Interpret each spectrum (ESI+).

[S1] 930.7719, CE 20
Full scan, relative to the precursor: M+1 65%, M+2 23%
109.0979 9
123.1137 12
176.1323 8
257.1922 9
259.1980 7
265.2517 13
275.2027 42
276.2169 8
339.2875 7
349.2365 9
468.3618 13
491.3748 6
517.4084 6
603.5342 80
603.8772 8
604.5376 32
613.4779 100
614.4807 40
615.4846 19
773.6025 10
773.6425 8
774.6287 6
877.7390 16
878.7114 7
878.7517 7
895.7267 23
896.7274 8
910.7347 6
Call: Tentative composition C57H104NO8+. This scan alone may not settle the call. tR 6.4 min.

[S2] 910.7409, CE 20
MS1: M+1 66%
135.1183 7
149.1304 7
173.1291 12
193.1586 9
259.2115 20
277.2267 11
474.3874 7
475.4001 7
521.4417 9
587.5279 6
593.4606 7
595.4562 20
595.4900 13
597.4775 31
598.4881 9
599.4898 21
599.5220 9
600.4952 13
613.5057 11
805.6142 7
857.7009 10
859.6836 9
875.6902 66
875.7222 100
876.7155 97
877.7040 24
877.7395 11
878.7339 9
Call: Tentative composition C57H100NO7+. This scan alone may not settle the call. tR 6.4 min.

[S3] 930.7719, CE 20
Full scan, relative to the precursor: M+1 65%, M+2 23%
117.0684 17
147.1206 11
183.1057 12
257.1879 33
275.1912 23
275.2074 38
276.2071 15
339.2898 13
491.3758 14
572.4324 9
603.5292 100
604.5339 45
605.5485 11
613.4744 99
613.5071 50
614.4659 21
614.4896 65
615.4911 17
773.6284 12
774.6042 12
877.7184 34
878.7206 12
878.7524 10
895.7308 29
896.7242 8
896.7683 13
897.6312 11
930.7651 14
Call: Tentative composition C57H104NO8+. This scan alone may not settle the call. tR 6.4 min.

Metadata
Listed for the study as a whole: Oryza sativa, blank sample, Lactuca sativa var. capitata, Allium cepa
Mass spectrometer: Waters Xevo G2 Q-Tof
Sample metadata: tissue: seed; cultivar: Kizakino natane; organism: Brassica napus
Title: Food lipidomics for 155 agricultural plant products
